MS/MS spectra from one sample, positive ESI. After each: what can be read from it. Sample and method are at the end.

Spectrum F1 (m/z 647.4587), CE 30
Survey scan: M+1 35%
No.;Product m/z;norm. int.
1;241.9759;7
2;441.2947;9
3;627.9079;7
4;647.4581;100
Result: Best ion formula, uncertain: C42H64O3P+. This scan alone may not settle the call. tR 18.9 min.

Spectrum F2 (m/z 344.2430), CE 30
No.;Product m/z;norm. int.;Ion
1;51.0070;30;H3O3+
2;52.9461;22;
3;54.0019;28;
4;88.1120;100;C5H14N+
5;309.9524;21;
6;322.1311;24;
7;331.3550;27;
Result: Best ion formula, uncertain: C18H34NO5+. Estimated probability 0.64. The spectrum may be mixed. tR 18.9 min.

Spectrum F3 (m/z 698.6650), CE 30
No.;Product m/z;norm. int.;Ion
1;81.0698;15;C6H9+
2;95.0853;25;C7H11+
3;97.1009;12;C7H13+
4;109.1009;20;C8H13+
5;121.1010;12;C9H13+
6;123.1165;11;C9H15+
7;250.2527;27;C17H32N+
8;268.2632;59;C17H34NO+
9;286.2737;24;C17H36NO2+
10;296.2946;24;C19H38NO+
11;303.2319;15;C20H31O2+
12;662.6447;28;C43H84NO3+ (loss of 2 H2O)
13;680.6547;100;C43H86NO4+ (loss of H2O)
14;681.6571;13;
Result: C43H88NO5+; most likely C43H87NO5 as [M+H]+. No structure assigned. Class: Sphingolipids. Estimated probability 0.92. The spectrum may be mixed. tR 18.9 min.

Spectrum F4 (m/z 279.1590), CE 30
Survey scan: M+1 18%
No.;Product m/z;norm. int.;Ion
1;57.0700;4;
2;149.0231;100;C8H5O3+
3;192.1395;4;
Result: C16H23O4+; most likely C16H22O4 as [M+H]+. No structure assigned. Estimated probability 0.73. tR 18.9 min.
Ranked candidates for C16H22O4 [M+H]+: Dibutyl phthalate, CCCCOC(=O)c1ccccc1C(=O)OCCCC: 0.32 | Diisobutyl phthalate, CC(C)COC(=O)c1ccccc1C(=O)OCC(C)C: 0.07 | Octyl hydrogen phthalate, CCCCCCCCOC(=O)c1ccccc1C(=O)O: 0.06 | something else: 0.55

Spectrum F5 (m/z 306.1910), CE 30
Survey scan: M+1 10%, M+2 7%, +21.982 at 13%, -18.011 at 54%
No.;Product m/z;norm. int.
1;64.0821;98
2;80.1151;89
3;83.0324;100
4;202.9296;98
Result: Best ion formula, uncertain: C14H28NO6+. This scan alone may not settle the call. Much of the strong signal is not assigned to this ion. tR 18.9 min.

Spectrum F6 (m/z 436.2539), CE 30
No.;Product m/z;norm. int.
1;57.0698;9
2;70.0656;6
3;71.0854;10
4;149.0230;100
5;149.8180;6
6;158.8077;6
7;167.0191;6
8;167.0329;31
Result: Small ions: 71.0854 C5H11+, 57.0698 C4H9+. Formula: undetermined. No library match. The spectrum may be mixed. tR 18.9 min.

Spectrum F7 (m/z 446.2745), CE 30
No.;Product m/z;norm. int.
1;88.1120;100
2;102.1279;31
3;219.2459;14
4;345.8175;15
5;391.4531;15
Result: Small ions: 102.1279 C6H16N+, 88.1120 C5H14N+. Candidate ion formulas, none certain: C22H40NO8+ (57% of fragment height). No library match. The spectrum may be mixed. tR 18.9 min.

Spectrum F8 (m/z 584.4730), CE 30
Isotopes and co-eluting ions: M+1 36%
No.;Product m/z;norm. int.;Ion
1;88.1121;32;
2;89.0592;100;C4H9O2+
3;133.0856;97;C6H13O3+
4;154.8416;21;
5;177.1116;33;C8H17O4+
Result: Best ion formula, uncertain: C30H66NO9+. Estimated probability 0.72. tR 18.9 min.

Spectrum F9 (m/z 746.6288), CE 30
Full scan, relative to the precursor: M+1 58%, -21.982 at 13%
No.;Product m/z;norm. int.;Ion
1;89.0597;100;
2;133.0860;59;
3;184.0740;25;
4;505.4255;33;C32H57O4+
5;736.5770;25;
Result: C46H84NO6+; most likely C46H80O6 as [M+NH4]+. No structure assigned. Estimated probability 0.86. tR 18.9 min.

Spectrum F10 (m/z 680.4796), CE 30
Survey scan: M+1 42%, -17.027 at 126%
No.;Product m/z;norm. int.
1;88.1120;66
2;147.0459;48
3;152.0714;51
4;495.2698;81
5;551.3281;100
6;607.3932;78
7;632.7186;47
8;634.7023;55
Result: Composition C42H67NO4P+; not identified further. This ion alone may not settle the call. tR 18.9 min.

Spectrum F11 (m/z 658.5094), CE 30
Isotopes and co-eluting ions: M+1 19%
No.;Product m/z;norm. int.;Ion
1;89.0596;100;C4H9O2+
2;133.0860;82;C6H13O3+
3;158.8141;14;
4;177.1118;37;C8H17O4+
5;457.1918;16;
Result: C33H72NO11+; most likely C33H68O11 as [M+NH4]+. No structure assigned. Class: Organooxygen compounds. Estimated probability 0.79. tR 18.9 min.
Ranked candidates for C33H68O11 [M+NH4]+: C13-Alcohol-10-ethoxylate, CCCCCCCCCCCCCOCCOCCOCCOCCOCCOCCOCCOCCOCCOCCO: 0.15 | something else: 0.85

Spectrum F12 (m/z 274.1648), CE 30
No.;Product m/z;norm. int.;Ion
1;70.0642;100;C4H8N+
2;200.0256;84;
3;239.1273;98;C13H19O4+ (loss of H2O + NH3)
Result: Best ion formula, uncertain: C13H24NO5+. This scan alone may not settle the call. Estimated probability 0.71. The spectrum may be mixed. tR 18.9 min.

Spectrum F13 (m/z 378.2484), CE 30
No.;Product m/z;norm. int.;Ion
1;74.0963;100;C4H12N+
2;88.1114;98;C5H14N+
3;176.0047;77;
4;274.8269;83;
Result: Best ion formula, uncertain: C18H36NO7+. This scan alone may not settle the call. Estimated probability 0.86. The spectrum may be mixed. tR 18.9 min.

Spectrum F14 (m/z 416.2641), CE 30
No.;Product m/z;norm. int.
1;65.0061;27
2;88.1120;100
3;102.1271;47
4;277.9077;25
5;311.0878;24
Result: Small ions: 102.1271 C6H16N+, 88.1120 C5H14N+. Formula: undetermined. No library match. The spectrum may be mixed. tR 18.9 min.

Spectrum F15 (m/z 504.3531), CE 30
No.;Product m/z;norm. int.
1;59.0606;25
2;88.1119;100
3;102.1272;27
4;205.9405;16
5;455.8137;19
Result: Small ions: 102.1272 C6H16N+, 88.1119 C5H14N+, 59.0606 C2H7N2+. Formula: undetermined. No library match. The spectrum may be mixed. tR 18.9 min.

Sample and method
Sample origin: Caenorhabditis elegans
Mass spectrometer: Thermo Orbitrap ID-X Tribrid
Study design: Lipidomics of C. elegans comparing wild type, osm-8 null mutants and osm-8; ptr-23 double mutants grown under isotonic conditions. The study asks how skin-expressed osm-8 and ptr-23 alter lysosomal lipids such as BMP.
Time: day 1 adult
Material: whole worms (day 1 adults)
Genotype: osm-8(dr170) mutant
Medium: NGM plates with OP50, 51 mM NaCl
Method: positive mode lipidomics, C18
Dataset: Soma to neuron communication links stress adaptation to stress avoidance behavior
